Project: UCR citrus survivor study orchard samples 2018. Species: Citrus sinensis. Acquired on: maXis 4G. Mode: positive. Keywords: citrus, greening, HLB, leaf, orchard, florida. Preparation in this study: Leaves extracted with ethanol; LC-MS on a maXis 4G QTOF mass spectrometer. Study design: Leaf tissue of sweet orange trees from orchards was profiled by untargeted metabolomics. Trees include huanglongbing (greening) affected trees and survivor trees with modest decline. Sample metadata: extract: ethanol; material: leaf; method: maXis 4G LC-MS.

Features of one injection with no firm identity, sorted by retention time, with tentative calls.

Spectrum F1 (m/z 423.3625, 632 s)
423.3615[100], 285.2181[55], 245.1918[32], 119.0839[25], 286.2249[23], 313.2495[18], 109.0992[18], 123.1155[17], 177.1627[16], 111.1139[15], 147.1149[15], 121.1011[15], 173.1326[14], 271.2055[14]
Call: Ion formula C30H47O+; adduct and structure open. This scan alone may not settle the call.

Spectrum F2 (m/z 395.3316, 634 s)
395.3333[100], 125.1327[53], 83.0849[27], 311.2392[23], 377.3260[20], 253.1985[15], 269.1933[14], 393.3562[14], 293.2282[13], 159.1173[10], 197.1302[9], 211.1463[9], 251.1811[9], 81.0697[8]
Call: Ion formula C28H43O+; adduct and structure open. This scan alone may not settle the call.

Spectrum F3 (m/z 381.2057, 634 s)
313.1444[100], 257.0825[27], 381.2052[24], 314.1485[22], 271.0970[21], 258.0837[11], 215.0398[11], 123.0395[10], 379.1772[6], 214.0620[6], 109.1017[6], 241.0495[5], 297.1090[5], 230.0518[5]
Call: C24H29O4+; most likely C24H28O4 as [M+H]+. No structure assigned. Likely class: Coumarins and derivatives. This scan alone may not settle the call.
Structure candidates for C24H28O4 [M+H]+, most likely first: Ponfolin, C=CC(C)(C)Oc1c2c(c(C(C)(C)C=C)c3oc(=O)ccc13)OC(C)(C)C=C2 (39%) | Clausarin, C=CC(C)(C)c1cc2c(O)c3c(c(C(C)(C)C=C)c2oc1=O)OC(C)(C)C=C3 (5%) | other (56%)
Peak assignments: m/z 381.2052 C24H29O4+ precursor | m/z 313.1444 C19H21O4+ | m/z 271.0970 C16H15O4+ | m/z 241.0495 C14H9O4+ | m/z 109.1017 C8H13+

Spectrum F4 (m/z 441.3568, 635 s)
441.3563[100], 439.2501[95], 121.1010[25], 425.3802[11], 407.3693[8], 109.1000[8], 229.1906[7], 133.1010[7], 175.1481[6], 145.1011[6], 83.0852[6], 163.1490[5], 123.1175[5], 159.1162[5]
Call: Fragments with one fitting formula: 145.1011 C11H13+, 133.1010 C10H13+, 123.1175 C9H15+, 121.1010 C9H13+, 83.0852 C6H11+. Formula: undetermined. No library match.

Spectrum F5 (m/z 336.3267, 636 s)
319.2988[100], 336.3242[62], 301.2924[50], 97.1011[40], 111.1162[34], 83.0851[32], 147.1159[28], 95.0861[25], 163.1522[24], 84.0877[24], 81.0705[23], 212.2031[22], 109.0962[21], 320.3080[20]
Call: Fragments with one fitting formula: 97.1011 C7H13+, 95.0861 C7H11+, 83.0851 C6H11+, 81.0705 C6H9+. Formula: undetermined. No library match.

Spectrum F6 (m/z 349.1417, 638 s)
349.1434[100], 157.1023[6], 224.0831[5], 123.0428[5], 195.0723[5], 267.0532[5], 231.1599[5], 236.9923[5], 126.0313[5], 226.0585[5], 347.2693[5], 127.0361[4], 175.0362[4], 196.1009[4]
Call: Best ion formula, uncertain: C20H22NaO4+.

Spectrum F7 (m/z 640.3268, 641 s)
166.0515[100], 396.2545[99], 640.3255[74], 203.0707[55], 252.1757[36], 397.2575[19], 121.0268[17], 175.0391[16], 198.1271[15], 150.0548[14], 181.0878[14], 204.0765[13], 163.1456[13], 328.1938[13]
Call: Best ion formula, uncertain: C39H46NO7+. Another ion of the same compound would help confirm this.
Peak assignments: m/z 640.3255 C39H46NO7+ precursor | m/z 396.2545 C25H34NO3+ | m/z 252.1757 C18H22N+ | m/z 203.0707 C12H11O3+ | m/z 198.1271 C14H16N+ | m/z 181.0878 C13H11N+• | m/z 175.0391 C10H7O3+ | m/z 150.0548 C8H8NO2+

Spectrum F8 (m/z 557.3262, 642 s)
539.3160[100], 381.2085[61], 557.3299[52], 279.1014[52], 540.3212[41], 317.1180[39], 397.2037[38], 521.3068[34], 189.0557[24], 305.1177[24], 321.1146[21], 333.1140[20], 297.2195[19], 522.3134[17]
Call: Precursor loses H2O to 539.3160. Formula: undetermined. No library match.

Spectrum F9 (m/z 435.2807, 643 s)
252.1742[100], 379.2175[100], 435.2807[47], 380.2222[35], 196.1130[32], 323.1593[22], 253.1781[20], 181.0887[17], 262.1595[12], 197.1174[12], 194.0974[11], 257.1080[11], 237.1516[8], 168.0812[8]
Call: Best ion formula, uncertain: C31H35N2+. This scan alone may not settle the call.
Peak assignments: m/z 435.2807 C31H35N2+ precursor | m/z 379.2175 C27H27N2+ | m/z 262.1595 C19H20N+ | m/z 257.1080 C18H13N2+ | m/z 252.1742 C18H22N+ | m/z 196.1130 C14H14N+ | m/z 194.0974 C14H12N+ | m/z 181.0887 C13H11N+• | m/z 168.0812 C12H10N+

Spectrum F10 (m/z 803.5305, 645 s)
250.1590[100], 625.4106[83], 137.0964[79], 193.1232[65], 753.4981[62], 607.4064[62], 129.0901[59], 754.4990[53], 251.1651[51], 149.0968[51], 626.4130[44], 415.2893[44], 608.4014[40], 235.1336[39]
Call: Fragments with one fitting formula: 149.0968 C10H13O+, 137.0964 C9H13O+. Formula: undetermined. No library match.

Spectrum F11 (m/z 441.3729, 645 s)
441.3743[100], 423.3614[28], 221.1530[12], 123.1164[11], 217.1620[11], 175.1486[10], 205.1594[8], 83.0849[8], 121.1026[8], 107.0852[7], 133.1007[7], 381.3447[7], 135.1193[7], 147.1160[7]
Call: C30H49O2+; most likely C30H48O2 as [M+H]+. No structure assigned.

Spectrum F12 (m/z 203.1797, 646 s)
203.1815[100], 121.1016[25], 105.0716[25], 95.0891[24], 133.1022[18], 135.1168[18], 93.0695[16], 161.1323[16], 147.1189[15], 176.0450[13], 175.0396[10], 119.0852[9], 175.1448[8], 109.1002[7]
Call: Precursor loses C3H6 to 161.1323, C5H8 to 135.1168. Fragments with one fitting formula: 161.1323 C12H17+, 135.1168 C10H15+, 121.1016 C9H13+, 119.0852 C9H11+, 93.0695 C7H9+. Formula: undetermined. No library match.

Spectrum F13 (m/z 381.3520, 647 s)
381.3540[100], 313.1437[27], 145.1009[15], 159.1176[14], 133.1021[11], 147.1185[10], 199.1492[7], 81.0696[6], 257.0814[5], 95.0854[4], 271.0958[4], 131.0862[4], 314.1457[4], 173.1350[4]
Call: Best ion formula, uncertain: C28H45+. This scan alone may not settle the call.
Peak assignments: m/z 381.3540 C28H45+ precursor | m/z 199.1492 C15H19+ | m/z 159.1176 C12H15+ | m/z 145.1009 C11H13+ | m/z 133.1021 C10H13+ | m/z 131.0862 C10H11+ | m/z 95.0854 C7H11+ | m/z 81.0696 C6H9+

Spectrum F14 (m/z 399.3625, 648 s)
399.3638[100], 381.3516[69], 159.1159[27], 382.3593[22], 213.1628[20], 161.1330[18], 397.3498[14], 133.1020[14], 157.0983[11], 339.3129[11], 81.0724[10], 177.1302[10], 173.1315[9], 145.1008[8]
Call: Ion formula C28H47O+; adduct and structure open.

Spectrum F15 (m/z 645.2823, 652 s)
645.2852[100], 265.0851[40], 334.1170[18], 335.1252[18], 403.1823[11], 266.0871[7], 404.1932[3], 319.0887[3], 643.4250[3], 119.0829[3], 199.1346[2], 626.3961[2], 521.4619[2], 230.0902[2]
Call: Ion formula C39H42NaO7+; adduct and structure open. Another ion of the same compound would help confirm this.

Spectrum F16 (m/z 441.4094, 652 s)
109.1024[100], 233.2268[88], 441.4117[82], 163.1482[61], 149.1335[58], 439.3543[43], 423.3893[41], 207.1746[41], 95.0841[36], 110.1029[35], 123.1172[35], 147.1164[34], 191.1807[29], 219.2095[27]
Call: Ion formula C31H53O+; adduct and structure open.

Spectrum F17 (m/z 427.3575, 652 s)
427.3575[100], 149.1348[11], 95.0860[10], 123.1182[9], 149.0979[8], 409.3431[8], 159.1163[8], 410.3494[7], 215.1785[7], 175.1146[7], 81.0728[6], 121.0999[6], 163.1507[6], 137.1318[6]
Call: Ion formula C29H47O2+; adduct and structure open.

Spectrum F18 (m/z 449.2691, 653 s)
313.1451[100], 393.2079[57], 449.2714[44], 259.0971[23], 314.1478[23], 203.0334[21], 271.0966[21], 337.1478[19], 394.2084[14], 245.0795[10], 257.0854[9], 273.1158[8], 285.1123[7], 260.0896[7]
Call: Best ion formula, uncertain: C29H37O4+. This scan alone may not settle the call.

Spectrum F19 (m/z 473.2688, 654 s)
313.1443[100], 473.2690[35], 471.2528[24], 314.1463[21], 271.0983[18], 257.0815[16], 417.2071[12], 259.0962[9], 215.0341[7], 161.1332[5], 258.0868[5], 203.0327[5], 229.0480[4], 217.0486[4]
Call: Precursor loses C4H8 to 417.2071. Fragments with one fitting formula: 161.1332 C12H17+. Formula: undetermined. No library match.

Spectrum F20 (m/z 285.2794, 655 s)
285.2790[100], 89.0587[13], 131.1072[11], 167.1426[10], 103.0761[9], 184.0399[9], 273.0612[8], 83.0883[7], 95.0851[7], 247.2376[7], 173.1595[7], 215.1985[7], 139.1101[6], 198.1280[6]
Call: Best ion formula, uncertain: C18H37O2+.

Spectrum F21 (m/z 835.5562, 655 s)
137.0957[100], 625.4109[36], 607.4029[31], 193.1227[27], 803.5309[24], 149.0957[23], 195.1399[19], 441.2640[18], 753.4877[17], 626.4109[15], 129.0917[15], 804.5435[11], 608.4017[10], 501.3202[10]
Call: Best ion formula, uncertain: C47H79O12+.
Peak assignments: m/z 803.5309 C46H75O11+ | m/z 501.3202 C30H45O6+ | m/z 441.2640 C27H37O5+ | m/z 193.1227 C12H17O2+ | m/z 149.0957 C10H13O+ | m/z 137.0957 C9H13O+ | m/z 129.0917 C7H13O2+

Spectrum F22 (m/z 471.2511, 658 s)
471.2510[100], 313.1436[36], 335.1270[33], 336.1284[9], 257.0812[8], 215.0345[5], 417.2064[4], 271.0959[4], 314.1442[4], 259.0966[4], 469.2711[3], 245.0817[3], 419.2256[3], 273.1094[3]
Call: Best ion formula, uncertain: C29H36NaO4+. Another ion of the same compound would help confirm this.
Peak assignments: m/z 471.2510 C29H36NaO4+ precursor | m/z 313.1436 C19H21O4+ | m/z 273.1094 C14H18NaO4+ | m/z 271.0959 C16H15O4+ | m/z 259.0966 C15H15O4+ | m/z 257.0812 C15H13O4+ | m/z 245.0817 C14H13O4+ | m/z 215.0345 C12H7O4+

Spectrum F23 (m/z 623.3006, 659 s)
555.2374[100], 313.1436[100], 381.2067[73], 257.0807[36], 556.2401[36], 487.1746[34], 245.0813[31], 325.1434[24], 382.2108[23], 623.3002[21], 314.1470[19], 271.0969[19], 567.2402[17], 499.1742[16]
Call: C39H43O7+; most likely C39H42O7 as [M+H]+. No structure assigned.
Peak assignments: m/z 623.3002 C39H43O7+ precursor | m/z 567.2402 C35H35O7+ | m/z 555.2374 C34H35O7+ | m/z 499.1742 C30H27O7+ | m/z 487.1746 C29H27O7+ | m/z 381.2067 C24H29O4+ | m/z 325.1434 C20H21O4+ | m/z 313.1436 C19H21O4+ | m/z 271.0969 C16H15O4+ | m/z 257.0807 C15H13O4+ | m/z 245.0813 C14H13O4+

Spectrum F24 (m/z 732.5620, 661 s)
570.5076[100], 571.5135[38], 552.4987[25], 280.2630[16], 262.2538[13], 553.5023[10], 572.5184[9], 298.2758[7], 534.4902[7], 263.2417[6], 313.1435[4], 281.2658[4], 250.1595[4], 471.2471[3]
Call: Ion formula C40H78NO10+; adduct and structure open.

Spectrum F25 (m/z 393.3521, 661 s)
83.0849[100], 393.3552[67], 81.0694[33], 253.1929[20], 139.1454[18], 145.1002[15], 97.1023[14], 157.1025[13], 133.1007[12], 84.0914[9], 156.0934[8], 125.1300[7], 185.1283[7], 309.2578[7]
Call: Fragments with one fitting formula: 133.1007 C10H13+, 81.0694 C6H9+. Formula: undetermined. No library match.

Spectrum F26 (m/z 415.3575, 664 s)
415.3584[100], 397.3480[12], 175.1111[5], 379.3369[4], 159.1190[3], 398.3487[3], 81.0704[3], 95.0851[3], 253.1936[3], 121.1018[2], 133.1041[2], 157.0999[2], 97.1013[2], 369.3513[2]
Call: C28H47O2+; most likely C28H46O2 as [M+H]+. No structure assigned. Likely class: Steroids and steroid derivatives.
Structure candidates for C28H46O2 [M+H]+, most likely first: CC(C)C(C)CCC(C)C1CCC2C3C(C=O)=C4CC(O)CCC4(C)C3CCC12C (17%) | 7-Ketocampesterol, CC(C)C(C)CCC(C)C1CCC2C3C(=O)C=C4CC(O)CCC4(C)C3CCC12C (12%) | CCC(CCCC1CCC2C3C(=O)C=C4CC(O)CCC4(C)C3CCC12C)C(C)C (3%) | other (68%)
Peak assignments: m/z 415.3584 C28H47O2+ precursor | m/z 397.3480 C28H45O+ | m/z 379.3369 C28H43+ | m/z 369.3513 C27H45+ | m/z 175.1111 C12H15O+ | m/z 121.1018 C9H13+ | m/z 97.1013 C7H13+ | m/z 95.0851 C7H11+ | m/z 81.0704 C6H9+

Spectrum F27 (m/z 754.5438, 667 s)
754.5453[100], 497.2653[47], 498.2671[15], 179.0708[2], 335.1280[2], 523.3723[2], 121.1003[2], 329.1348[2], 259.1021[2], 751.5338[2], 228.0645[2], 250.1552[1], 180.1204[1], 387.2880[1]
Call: Best ion formula, uncertain: C40H77NNaO10+. This scan alone may not settle the call.

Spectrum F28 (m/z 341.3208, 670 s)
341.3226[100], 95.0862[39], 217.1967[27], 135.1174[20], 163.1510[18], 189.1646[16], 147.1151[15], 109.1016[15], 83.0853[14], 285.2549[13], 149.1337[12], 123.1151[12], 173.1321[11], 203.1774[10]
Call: Best ion formula, uncertain: C25H41+. This scan alone may not settle the call.

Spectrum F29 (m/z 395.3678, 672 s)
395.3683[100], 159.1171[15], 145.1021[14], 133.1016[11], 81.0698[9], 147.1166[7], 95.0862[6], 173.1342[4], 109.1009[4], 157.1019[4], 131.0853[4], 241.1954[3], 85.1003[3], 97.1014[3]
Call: Best ion formula, uncertain: C29H47+. Likely class: Steroids and steroid derivatives.
Structure candidates, most likely first: Ikshusterol, CCC(CCC(C)C1CCC2C3C(O)C=C4CC(O)CCC4(C)C3CCC12C)C(C)C as [M+H-2H2O]+ (19%) | Stigmast-4-ene-3,6-diol, CCC(CCC(C)C1CCC2C3CC(O)C4=CC(O)CCC4(C)C3CCC12C)C(C)C as [M+H-2H2O]+ (4%) | CCC(CCC(C)C1CCC2C3C=CC4=CC=CCC4(C)C3CCC12C)C(C)C as [M+H]+ (4%) | other (73%)
Peak assignments: m/z 395.3683 C29H47+ precursor | m/z 241.1954 C18H25+ | m/z 159.1171 C12H15+ | m/z 157.1019 C12H13+ | m/z 147.1166 C11H15+ | m/z 145.1021 C11H13+ | m/z 133.1016 C10H13+ | m/z 131.0853 C10H11+ | m/z 109.1009 C8H13+ | m/z 97.1014 C7H13+ | m/z 95.0862 C7H11+ | m/z 85.1003 C6H13+ | m/z 81.0698 C6H9+
